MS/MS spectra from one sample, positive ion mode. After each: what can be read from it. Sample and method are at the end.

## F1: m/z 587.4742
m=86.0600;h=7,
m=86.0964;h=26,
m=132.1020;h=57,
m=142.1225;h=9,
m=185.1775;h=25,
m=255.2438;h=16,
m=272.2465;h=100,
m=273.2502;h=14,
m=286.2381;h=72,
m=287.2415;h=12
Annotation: Small ions: 142.1225 C8H16NO+, 132.1020 C6H14NO2+, 86.0964 C5H12N+, 86.0600 C4H8NO+. Commonly read as 86.0964 (leucine or isoleucine immonium), though other structures fit. Elutes at 10.7 min.

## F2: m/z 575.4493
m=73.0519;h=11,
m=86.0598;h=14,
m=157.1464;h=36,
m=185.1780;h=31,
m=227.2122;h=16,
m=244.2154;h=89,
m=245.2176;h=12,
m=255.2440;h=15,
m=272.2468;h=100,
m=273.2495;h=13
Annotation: Small ions: 86.0598 C4H8NO+. Elutes at 10.8 min.

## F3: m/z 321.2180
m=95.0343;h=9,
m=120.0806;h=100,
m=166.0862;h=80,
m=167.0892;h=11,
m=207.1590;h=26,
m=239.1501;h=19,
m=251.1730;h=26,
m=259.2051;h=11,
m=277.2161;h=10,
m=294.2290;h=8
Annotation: Small ions: 120.0806 C8H10N+, 95.0343 C3H3N4+. Commonly read as 120.0806 (phenylalanine immonium), though other structures fit. Elutes at 10.8 min.

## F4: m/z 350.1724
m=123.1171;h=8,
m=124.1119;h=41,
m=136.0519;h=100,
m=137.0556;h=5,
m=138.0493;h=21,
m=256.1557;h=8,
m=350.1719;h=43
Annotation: Small ions: 124.1119 C8H14N+, 123.1171 C9H15+. Elutes at 11.1 min.

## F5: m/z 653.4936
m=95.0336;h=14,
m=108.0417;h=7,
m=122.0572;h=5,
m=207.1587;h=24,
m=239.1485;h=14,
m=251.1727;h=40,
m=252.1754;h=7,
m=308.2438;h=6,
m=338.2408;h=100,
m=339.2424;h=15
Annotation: Ranked ion formulas (unconfirmed): C33H69N2O10+, score 0.09. Elutes at 11.5 min.

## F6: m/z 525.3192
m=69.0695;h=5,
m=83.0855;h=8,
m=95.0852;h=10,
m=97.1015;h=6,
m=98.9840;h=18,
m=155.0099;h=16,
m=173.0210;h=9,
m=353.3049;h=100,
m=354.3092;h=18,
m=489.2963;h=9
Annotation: C25H50O9P+; most likely C25H49O9P as [M+H]+. No structure assigned. Confidence 0.98. Elutes at 12.2 min.
Peak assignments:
- 69.0695: C5H9+
- 83.0855: C6H11+
- 95.0852: C7H11+
- 97.1015: C7H13+
- 98.9840: H4O4P+
- 155.0099: C3H8O5P+
- 173.0210: C3H10O6P+
- 353.3049: C22H41O3+ loss of C3H9O6P
- 489.2963: C25H46O7P+ loss of 2 H2O

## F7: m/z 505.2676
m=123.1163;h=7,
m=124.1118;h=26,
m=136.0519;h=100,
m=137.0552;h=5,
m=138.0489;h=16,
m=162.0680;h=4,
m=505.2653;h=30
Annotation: Small ions: 124.1118 C8H14N+, 123.1163 C9H15+. Elutes at 14.5 min.

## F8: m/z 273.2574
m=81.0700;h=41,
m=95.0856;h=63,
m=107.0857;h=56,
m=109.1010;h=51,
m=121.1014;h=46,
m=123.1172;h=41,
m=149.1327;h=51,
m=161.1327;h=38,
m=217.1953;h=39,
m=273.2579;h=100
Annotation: Mass differences fit C4H8 to 217.1953. Small ions: 161.1327 C12H17+, 149.1327 C11H17+, 123.1172 C9H15+, 121.1014 C9H13+, 109.1010 C8H13+, 107.0857 C8H11+, 95.0856 C7H11+, 81.0700 C6H9+. Elutes at 14.8 min.

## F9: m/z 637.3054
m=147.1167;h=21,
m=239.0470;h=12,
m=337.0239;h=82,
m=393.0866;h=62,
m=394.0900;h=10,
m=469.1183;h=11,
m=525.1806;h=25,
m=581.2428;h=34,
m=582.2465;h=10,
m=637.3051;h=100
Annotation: Tentative composition C33H51O8P2+. Confidence 0.58. Elutes at 15.4 min.
Chance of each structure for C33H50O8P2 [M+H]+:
- CC(C)(C)c1ccc(OP2(=O)OCC3(CO2)COP(=O)(Oc2ccc(C(C)(C)C)cc2C(C)(C)C)OC3)c(C(C)(C)C)c1 (0.47)
- something else (0.53)
Peak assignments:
- 147.1167: C11H15+
- 239.0470: C11H12O4P+
- 393.0866: C15H23O8P2+
- 469.1183: C21H27O8P2+ loss of C12H24
- 525.1806: C25H35O8P2+ loss of C8H16
- 581.2428: C29H43O8P2+ loss of C4H8
- 637.3051: C33H51O8P2+ precursor

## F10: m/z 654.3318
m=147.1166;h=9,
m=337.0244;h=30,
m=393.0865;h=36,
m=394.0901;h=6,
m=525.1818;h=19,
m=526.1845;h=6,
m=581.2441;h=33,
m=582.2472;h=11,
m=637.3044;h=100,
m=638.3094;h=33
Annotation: Tentatively CC(C)(C)c1ccc(OP2(=O)OCC3(CO2)COP(=O)(Oc2ccc(C(C)(C)C)cc2C(C)(C)C)OC3)c(C(C)(C)C)c1 (C33H50O8P2, [M+NH4]+). This scan alone may not settle the call. Confidence 0.57. Elutes at 15.4 min.
Chance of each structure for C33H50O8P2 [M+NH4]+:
- CC(C)(C)c1ccc(OP2(=O)OCC3(CO2)COP(=O)(Oc2ccc(C(C)(C)C)cc2C(C)(C)C)OC3)c(C(C)(C)C)c1 (0.57)
- something else (0.43)
Peak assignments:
- 147.1166: C11H15+
- 393.0865: C15H23O8P2+
- 581.2441: C29H43O8P2+ loss of C4H11N
- 637.3044: C33H51O8P2+ loss of NH3

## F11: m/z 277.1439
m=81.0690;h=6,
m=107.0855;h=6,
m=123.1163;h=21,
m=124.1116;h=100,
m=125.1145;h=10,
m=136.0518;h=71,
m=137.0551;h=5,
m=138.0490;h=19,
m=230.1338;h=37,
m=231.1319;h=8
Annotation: Small ions: 124.1116 C8H14N+, 123.1163 C9H15+, 107.0855 C8H11+, 81.0690 C6H9+. Elutes at 16.0 min.

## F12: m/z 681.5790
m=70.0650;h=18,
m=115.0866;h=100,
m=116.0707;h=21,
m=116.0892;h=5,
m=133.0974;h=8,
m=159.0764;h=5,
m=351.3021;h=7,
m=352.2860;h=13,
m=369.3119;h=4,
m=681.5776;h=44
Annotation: Tentatively CCCCCCCCCCCCCC(CC(=O)NC(CCCN)C(=O)O)OC(=O)CC(O)CCCCCCCC1CC1CCCCCC or a related isomer (C40H76N2O6, [M+H]+). Likely class: Carboxylic acids and derivatives. Confidence 0.53. Elutes at 16.5 min.
Chance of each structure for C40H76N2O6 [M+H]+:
- CCCCCCCCCCCCCC(CC(=O)NC(CCCN)C(=O)O)OC(=O)C(O)CCCCCCCCC1CC1CCCCCC (0.30)
- CCCCCCCCCCCCCC(CC(=O)NC(CCCN)C(=O)O)OC(=O)CC(O)CCCCCCCC1CC1CCCCCC (0.30)
- something else (0.40)
Peak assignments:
- 70.0650: C4H8N+
- 115.0866: C5H11N2O+
- 116.0707: C5H10NO2+
- 133.0974: C5H13N2O2+
- 159.0764: C6H11N2O3+
- 352.2860: C24H36N2+•
- 369.3119: C21H41N2O3+
- 681.5776: C40H77N2O6+ precursor

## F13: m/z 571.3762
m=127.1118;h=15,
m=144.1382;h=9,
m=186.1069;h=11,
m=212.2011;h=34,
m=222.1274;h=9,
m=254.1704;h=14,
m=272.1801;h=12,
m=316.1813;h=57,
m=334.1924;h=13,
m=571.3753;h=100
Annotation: Small ions: 144.1382 C8H18NO+, 127.1118 C8H15O+. Elutes at 16.6 min.

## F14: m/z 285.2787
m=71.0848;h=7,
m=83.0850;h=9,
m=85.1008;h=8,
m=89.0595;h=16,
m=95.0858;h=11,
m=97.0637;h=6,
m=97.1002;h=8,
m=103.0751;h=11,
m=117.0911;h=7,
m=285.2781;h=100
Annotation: Tentatively stearic acid, CCCCCCCCCCCCCCCCCC(=O)O or a related isomer (C18H36O2, [M+H]+). Confidence 0.55. Elutes at 16.9 min.
Chance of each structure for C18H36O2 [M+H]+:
- stearic acid, CCCCCCCCCCCCCCCCCC(=O)O (0.55)
- 7,15-dimethylhexadecanoic acid, CC(C)CCCCCCCC(C)CCCCCC(=O)O (0.03)
- 10,15-dimethylhexadecanoic acid, CC(C)CCCCC(C)CCCCCCCCC(=O)O (0.03)
- something else (0.39)
Peak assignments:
- 71.0848: C5H11+
- 83.0850: C6H11+
- 85.1008: C6H13+
- 95.0858: C7H11+ loss of C11H26O2
- 97.0637: C6H9O+ loss of C12H28O
- 97.1002: C7H13+ loss of C11H24O2
- 103.0751: C5H11O2+ loss of C13H26
- 117.0911: C6H13O2+ loss of C12H24
- 285.2781: C18H37O2+ precursor

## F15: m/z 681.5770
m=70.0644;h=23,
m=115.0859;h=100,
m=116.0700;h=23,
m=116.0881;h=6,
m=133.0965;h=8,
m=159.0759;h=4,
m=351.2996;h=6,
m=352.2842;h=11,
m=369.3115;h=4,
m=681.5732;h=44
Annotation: Tentatively CCCCCCCCCCCCCC(CC(=O)NC(CCCN)C(=O)O)OC(=O)CC(O)CCCCCCCC1CC1CCCCCC or a related isomer (C40H76N2O6, [M+H]+). Confidence 0.53. Elutes at 17.1 min.
Chance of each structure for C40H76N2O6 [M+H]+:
- CCCCCCCCCCCCCC(CC(=O)NC(CCCN)C(=O)O)OC(=O)C(O)CCCCCCCCC1CC1CCCCCC (0.30)
- CCCCCCCCCCCCCC(CC(=O)NC(CCCN)C(=O)O)OC(=O)CC(O)CCCCCCCC1CC1CCCCCC (0.30)
- something else (0.40)
Peak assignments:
- 70.0644: C4H8N+
- 115.0859: C5H11N2O+
- 116.0700: C5H10NO2+
- 133.0965: C5H13N2O2+
- 159.0759: C6H11N2O3+
- 351.2996: C21H39N2O2+
- 352.2842: C21H38NO3+
- 369.3115: C21H41N2O3+
- 681.5732: C40H77N2O6+ precursor

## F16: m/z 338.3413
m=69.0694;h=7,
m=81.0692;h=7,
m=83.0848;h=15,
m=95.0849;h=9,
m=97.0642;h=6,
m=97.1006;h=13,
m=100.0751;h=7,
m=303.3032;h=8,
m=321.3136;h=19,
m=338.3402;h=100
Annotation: C22H44NO+; most likely C22H43NO as [M+H]+. No structure assigned. Confidence 0.96. Elutes at 17.4 min.
Peak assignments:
- 69.0694: C5H9+
- 81.0692: C6H9+
- 83.0848: C6H11+
- 95.0849: C7H11+
- 97.0642: C6H9O+
- 97.1006: C7H13+
- 100.0751: C5H10NO+
- 303.3032: C22H39+ loss of H2O + NH3
- 321.3136: C22H41O+ loss of NH3
- 338.3402: C22H44NO+ precursor

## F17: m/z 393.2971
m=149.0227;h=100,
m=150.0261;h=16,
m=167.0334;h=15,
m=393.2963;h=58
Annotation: C22H42NaO4+; most likely C22H42O4 as [M+Na]+. No structure assigned. Elutes at 17.5 min.

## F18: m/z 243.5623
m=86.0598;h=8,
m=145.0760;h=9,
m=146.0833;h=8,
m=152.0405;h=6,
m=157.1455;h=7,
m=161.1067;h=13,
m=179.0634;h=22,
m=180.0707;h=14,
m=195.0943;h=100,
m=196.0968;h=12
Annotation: No confident match or formula. Elutes at 17.8 min.

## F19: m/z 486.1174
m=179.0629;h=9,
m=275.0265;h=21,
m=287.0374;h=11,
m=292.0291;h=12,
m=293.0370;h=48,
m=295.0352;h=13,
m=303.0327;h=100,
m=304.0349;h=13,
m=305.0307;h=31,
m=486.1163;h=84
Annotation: Ranked ion formulas (unconfirmed): C19H24N3O10S+, score 0.16. Elutes at 17.8 min.

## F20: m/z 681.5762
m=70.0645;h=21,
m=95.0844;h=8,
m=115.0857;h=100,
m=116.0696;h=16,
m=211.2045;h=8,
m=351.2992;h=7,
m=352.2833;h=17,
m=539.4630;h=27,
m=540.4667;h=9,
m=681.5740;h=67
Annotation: Tentatively CCCCCCCCCCCCCC(CC(=O)NC(CCCN)C(=O)O)OC(=O)C(O)CCCCCCCCC1CC1CCCCCC or a related isomer (C40H76N2O6, [M+H]+). Likely class: Carboxylic acids and derivatives. Confidence 0.51. Elutes at 18.1 min.
Chance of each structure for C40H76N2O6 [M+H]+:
- CCCCCCCCCCCCCC(CC(=O)NC(CCCN)C(=O)O)OC(=O)CC(O)CCCCCCCC1CC1CCCCCC (0.30)
- CCCCCCCCCCCCCC(CC(=O)NC(CCCN)C(=O)O)OC(=O)C(O)CCCCCCCCC1CC1CCCCCC (0.30)
- something else (0.40)
Peak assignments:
- 70.0645: C4H8N+
- 95.0844: C7H11+
- 115.0857: C5H11N2O+
- 116.0696: C5H10NO2+
- 211.2045: C14H27O+
- 351.2992: C21H39N2O2+
- 352.2833: C21H38NO3+
- 681.5740: C40H77N2O6+ precursor

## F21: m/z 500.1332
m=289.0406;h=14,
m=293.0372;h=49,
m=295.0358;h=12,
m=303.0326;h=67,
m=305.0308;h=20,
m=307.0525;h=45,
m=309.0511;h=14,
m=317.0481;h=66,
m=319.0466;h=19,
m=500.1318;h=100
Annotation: Ranked ion formulas (unconfirmed): C20H26N3O10S+, score 0.43. Elutes at 18.3 min.

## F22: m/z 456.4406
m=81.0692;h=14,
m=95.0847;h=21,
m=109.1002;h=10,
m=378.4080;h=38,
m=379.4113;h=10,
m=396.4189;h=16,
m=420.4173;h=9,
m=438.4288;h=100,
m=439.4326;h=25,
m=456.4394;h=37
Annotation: Probably Cer 28:0;O2, C28H57NO3, as [M+H]+. Confidence 0.85. Elutes at 18.8 min.
Peak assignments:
- 81.0692: C6H9+
- 95.0847: C7H11+
- 109.1002: C8H13+
- 378.4080: C26H52N+ loss of C2H6O3
- 396.4189: C26H54NO+ loss of C2H4O2
- 420.4173: C28H54NO+ loss of 2 H2O
- 438.4288: C28H56NO2+ loss of H2O
- 456.4394: C28H58NO3+ precursor

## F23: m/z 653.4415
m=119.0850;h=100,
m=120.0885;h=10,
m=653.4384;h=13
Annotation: Tentative composition C40H61O7+. This ion alone may not settle the call. Confidence 0.75. Elutes at 19.0 min.
Peak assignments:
- 119.0850: C9H11+
- 653.4384: C40H61O7+ precursor

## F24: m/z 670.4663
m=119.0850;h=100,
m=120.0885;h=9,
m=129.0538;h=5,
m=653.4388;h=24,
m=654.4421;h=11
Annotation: Tentative composition C40H64NO7+. Confidence 0.77. Elutes at 19.0 min.
Peak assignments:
- 119.0850: C9H11+
- 129.0538: C6H9O3+
- 653.4388: C40H61O7+ loss of NH3

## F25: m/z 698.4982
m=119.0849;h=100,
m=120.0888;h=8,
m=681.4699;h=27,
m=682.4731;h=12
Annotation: C42H68NO7+; most likely C42H64O7 as [M+NH4]+. No structure assigned. Confidence 0.72. Elutes at 19.8 min.
Chance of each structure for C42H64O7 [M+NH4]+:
- CCCCCCCCCCCCCCCCCC(=O)OCC(O)C1OC(c2ccc(C)c(C)c2)OC2COC(c3ccc(C)c(C)c3)OC21 (0.33)
- something else (0.67)
Peak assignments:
- 119.0849: C9H11+
- 681.4699: C42H65O7+ loss of NH3

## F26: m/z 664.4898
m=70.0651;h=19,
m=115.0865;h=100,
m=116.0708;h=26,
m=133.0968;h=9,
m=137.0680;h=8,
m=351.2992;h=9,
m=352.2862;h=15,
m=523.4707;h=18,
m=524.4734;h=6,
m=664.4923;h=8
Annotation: The ion is C35H71NO8P+. This scan alone may not settle the call. Some main peaks are unassigned, so the spectrum may be mixed. Elutes at 20.8 min.

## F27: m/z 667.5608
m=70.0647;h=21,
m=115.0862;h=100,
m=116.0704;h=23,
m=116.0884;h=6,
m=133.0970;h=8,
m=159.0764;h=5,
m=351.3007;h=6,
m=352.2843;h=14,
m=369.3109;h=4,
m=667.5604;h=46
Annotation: C39H75N2O6+; most likely C39H74N2O6 as [M+H]+. No structure assigned. Likely class: Carboxylic acids and derivatives. Confidence 0.88. Elutes at 21.2 min.
Chance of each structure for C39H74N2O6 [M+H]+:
- CCCCCCC=CCCCCCCCC(O)CC(=O)OC(CCCCCCCCCCCCC)CC(=O)NC(CCCN)C(=O)O (in silico) (0.11)
- something else (0.89)
Peak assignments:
- 70.0647: C4H8N+
- 115.0862: C5H11N2O+
- 116.0704: C5H10NO2+
- 133.0970: C5H13N2O2+
- 159.0764: C6H11N2O3+
- 351.3007: C21H39N2O2+
- 352.2843: C21H38NO3+
- 369.3109: C21H41N2O3+
- 667.5604: C39H75N2O6+ precursor

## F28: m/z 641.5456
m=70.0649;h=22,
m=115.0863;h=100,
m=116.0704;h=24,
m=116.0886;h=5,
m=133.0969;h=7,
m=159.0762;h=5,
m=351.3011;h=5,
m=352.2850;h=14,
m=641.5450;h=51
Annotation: C37H73N2O6+; most likely C37H72N2O6 as [M+H]+. No structure assigned. Likely class: Carboxylic acids and derivatives. Confidence 0.84. Elutes at 21.3 min.
Peak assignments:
- 70.0649: C4H8N+
- 115.0863: C5H11N2O+
- 116.0704: C5H10NO2+
- 133.0969: C5H13N2O2+
- 159.0762: C6H11N2O3+
- 351.3011: C21H39N2O2+
- 352.2850: C21H38NO3+
- 641.5450: C37H73N2O6+ precursor

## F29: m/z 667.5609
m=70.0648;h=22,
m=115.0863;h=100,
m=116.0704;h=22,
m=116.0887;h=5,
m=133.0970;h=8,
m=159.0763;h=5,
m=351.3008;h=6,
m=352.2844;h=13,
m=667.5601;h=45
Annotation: C39H75N2O6+; most likely C39H74N2O6 as [M+H]+. No structure assigned. Likely class: Carboxylic acids and derivatives. Confidence 0.88. Elutes at 21.7 min.
Chance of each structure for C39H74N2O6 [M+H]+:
- CCCCCCC=CCCCCCCCC(O)CC(=O)OC(CCCCCCCCCCCCC)CC(=O)NC(CCCN)C(=O)O (in silico) (0.11)
- something else (0.89)
Peak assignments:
- 70.0648: C4H8N+
- 115.0863: C5H11N2O+
- 116.0704: C5H10NO2+
- 133.0970: C5H13N2O2+
- 159.0763: C6H11N2O3+
- 351.3008: C21H39N2O2+
- 352.2844: C21H38NO3+
- 667.5601: C39H75N2O6+ precursor

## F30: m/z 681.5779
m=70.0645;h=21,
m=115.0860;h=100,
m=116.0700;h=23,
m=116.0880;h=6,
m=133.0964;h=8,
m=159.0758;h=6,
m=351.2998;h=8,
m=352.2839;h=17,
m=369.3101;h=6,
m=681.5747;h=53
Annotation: Tentatively CCCCCCCCCCCCCC(CC(=O)NC(CCCN)C(=O)O)OC(=O)CC(O)CCCCCCCC1CC1CCCCCC or a related isomer (C40H76N2O6, [M+H]+). Likely class: Carboxylic acids and derivatives. Confidence 0.53. Elutes at 22.4 min.
Chance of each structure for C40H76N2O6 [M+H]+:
- CCCCCCCCCCCCCC(CC(=O)NC(CCCN)C(=O)O)OC(=O)C(O)CCCCCCCCC1CC1CCCCCC (0.30)
- CCCCCCCCCCCCCC(CC(=O)NC(CCCN)C(=O)O)OC(=O)CC(O)CCCCCCCC1CC1CCCCCC (0.30)
- something else (0.40)
Peak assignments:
- 70.0645: C4H8N+
- 115.0860: C5H11N2O+
- 116.0700: C5H10NO2+
- 133.0964: C5H13N2O2+
- 159.0758: C6H11N2O3+
- 351.2998: C21H39N2O2+
- 352.2839: C21H38NO3+
- 369.3101: C21H41N2O3+
- 681.5747: C40H77N2O6+ precursor

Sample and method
Sample origin: Burkholderia
MS platform: impact
Time: 24 h
Strain: Burkholderia cenocepacia K56-2
Medium: LB
Extract: ethyl acetate
Title: Burkholderia trimethoprim LB
MassIVE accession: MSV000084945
